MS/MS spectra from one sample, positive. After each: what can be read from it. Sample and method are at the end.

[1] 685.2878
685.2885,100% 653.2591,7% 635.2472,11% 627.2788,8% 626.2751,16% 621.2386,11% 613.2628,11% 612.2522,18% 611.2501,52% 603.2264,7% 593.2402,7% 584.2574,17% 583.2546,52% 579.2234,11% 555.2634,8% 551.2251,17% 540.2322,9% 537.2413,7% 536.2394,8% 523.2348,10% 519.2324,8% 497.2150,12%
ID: Ion formula probably C37H41N4O9+. A better scan would help confirm this. Confidence 0.71. tR 3.8 min.
Peak formulas, by exact mass: m/z 497.2150 C26H31N3O7+• | m/z 519.2324 C26H35N2O9+ | m/z 523.2348 C31H31N4O4+ | m/z 536.2394 C29H34N3O7+ | m/z 537.2413 C36H31N3O2+• | m/z 540.2322 C28H34N3O8+ | m/z 551.2251 C29H33N3O8+• | m/z 555.2634 C34H37NO6+• | m/z 579.2234 C33H31N4O6+ | m/z 583.2546 C33H35N4O6+ | m/z 593.2402 C34H33N4O6+ (C3H8O3 lost) | m/z 611.2501 C34H35N4O7+ (C3H6O2 lost) | m/z 653.2591 C36H37N4O8+ (CH4O lost) | m/z 685.2885 C37H41N4O9+ precursor

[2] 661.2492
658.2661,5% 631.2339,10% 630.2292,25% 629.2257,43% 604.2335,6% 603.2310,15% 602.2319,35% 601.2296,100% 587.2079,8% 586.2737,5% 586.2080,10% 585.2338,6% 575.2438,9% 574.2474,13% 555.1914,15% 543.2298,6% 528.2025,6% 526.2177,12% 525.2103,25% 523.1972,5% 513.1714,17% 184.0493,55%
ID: Ion formula probably C31H42NaO14+. A better scan would help confirm this. Confidence 0.77. tR 3.6 min.
Peak formulas, by exact mass: m/z 513.1714 C25H30NaO10+ | m/z 523.1972 C29H31O9+ | m/z 526.2177 C27H35NaO9+• | m/z 585.2338 C31H37O11+ (H5NaO3 lost) | m/z 587.2079 C28H36NaO12+ (C3H6O2 lost) | m/z 601.2296 C31H37O12+ (H5NaO2 lost) | m/z 630.2292 C30H39NaO13+•

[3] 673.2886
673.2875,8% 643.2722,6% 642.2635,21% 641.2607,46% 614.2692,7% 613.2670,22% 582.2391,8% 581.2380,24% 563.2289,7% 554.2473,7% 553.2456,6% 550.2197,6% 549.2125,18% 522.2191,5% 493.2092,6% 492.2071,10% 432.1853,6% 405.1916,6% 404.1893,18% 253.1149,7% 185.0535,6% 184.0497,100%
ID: Ion C36H41N4O9+, likely [M+H]+ of C36H40N4O9; structure open. Confidence 0.82. tR 3.6 min.
Peak formulas, by exact mass: m/z 253.1149 C7H17N4O6+ | m/z 492.2071 C34H26N3O+ | m/z 493.2092 C26H29N4O6+ | m/z 522.2191 C35H28N3O2+ | m/z 549.2125 C31H33O9+ | m/z 553.2456 C32H33N4O5+ | m/z 581.2380 C33H33N4O6+ (C3H8O3 lost) | m/z 641.2607 C35H37N4O8+ (CH4O lost) | m/z 673.2875 C36H41N4O9+ precursor

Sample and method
Species: Pseudo-nitzschia multistriata
Mass spectrometer: impact HD
Material: cells (endometabolome)
Project: Pseudo-nitzschia multistriata
Keywords: Pseudo-nitzschia, Natural Products, Endometabolome, Exometabolome
